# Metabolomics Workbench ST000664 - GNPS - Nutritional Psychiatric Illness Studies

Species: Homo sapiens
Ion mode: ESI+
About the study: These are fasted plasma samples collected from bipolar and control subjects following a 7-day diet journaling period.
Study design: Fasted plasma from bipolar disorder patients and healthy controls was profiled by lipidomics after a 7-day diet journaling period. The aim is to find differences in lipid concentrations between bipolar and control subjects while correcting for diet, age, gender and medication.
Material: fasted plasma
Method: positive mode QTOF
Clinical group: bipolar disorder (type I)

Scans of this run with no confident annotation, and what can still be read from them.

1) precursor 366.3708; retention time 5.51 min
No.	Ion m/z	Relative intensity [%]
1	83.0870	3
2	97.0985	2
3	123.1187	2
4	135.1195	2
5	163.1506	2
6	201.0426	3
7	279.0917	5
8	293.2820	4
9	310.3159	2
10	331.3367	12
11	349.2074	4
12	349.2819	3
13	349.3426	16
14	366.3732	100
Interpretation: Best ion formula, uncertain: C24H48NO+.

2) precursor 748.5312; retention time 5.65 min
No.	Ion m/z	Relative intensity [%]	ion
1	184.0724	100	C5H15NO4P+
2	185.0793	12
3	388.2644	5
4	466.3370	15
5	607.4352	5
6	607.4638	4
7	689.4436	7
8	690.5399	5
9	690.5581	13
10	690.5845	3
11	718.4811	3
12	730.6100	9
13	742.5411	3
14	746.1559	2
Interpretation: Best ion formula, uncertain: C43H75NO7P+.

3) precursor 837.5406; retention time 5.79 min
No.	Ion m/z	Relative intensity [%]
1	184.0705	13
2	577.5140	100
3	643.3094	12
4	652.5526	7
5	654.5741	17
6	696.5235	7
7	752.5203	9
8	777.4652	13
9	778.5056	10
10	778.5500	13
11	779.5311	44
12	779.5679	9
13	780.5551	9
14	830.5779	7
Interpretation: Best ion formula, uncertain: C43H82O13P+. Class: Glycerophospholipids. This scan alone may not settle the call.

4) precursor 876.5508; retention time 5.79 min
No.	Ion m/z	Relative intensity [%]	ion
1	595.4818	1
2	599.4822	2
3	693.4886	15
4	778.5246	11
5	779.5436	2
6	794.5052	3	C45H74NNaO7P+ (C5H6O lost)
7	794.5438	1
8	817.4838	15	C47H71NaO8P+ (C3H9N lost)
9	818.5206	1
10	818.5699	1
11	858.5801	1
12	873.7024	1
13	873.7365	1
14	876.5490	100	C50H80NNaO8P+ (precursor)
Interpretation: Ion C50H80NNaO8P+, likely [M+Na]+ of C50H80NO8P; structure open. Class: Glycerophospholipids.

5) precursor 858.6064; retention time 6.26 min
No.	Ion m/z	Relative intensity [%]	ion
1	184.0734	30	C5H15NO4P+
2	185.0770	2
3	633.4351	4
4	673.4482	1
5	758.5663	15
6	759.5692	100	C46H80O6P+ (C4H5NO2 lost)
7	783.5635	1
8	798.4915	1
Interpretation: Ion C50H85NO8P+, likely [M+H]+ of C50H84NO8P; structure open.

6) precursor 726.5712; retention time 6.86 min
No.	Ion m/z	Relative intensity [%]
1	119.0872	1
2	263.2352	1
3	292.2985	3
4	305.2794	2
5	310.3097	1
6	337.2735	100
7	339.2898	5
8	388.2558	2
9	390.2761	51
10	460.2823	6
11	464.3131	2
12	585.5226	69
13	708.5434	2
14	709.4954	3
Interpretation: Tentative formulas, best first: C42H81NO6P+, score 0.15. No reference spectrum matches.

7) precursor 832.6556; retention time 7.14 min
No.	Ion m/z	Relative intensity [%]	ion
1	146.9811	1
2	184.0732	19	C5H15NO4P+
3	506.3596	4
4	507.3609	2
5	528.3408	4
6	529.3431	3
7	627.5341	3
8	649.5140	24
9	690.4603	2
10	773.5026	27
11	774.5938	100	C47H83O6P+•
12	811.5923	2
13	812.6137	16
14	813.6133	3
Interpretation: Best ion formula, uncertain: C50H91NO6P+. Another ion of the same compound would help confirm this.

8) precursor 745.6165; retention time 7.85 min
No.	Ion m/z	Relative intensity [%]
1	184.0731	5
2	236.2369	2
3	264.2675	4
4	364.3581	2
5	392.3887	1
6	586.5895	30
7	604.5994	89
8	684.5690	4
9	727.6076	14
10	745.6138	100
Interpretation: Mass differences fit H2O to 727.6076, C2H8NO4P to 604.5994. Tentative formulas, best first: C42H86N2O6P+, score 0.64. If right, neutral C42H85N2O6P, [M+H]+. If C42H86N2O6P+: assigned ions: 727.6076 C42H84N2O5P+, 684.5690 C40H79NO5P+, 586.5895 C40H76NO+, 264.2675 C18H34N+, 184.0731 C5H15NO4P+. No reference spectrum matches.
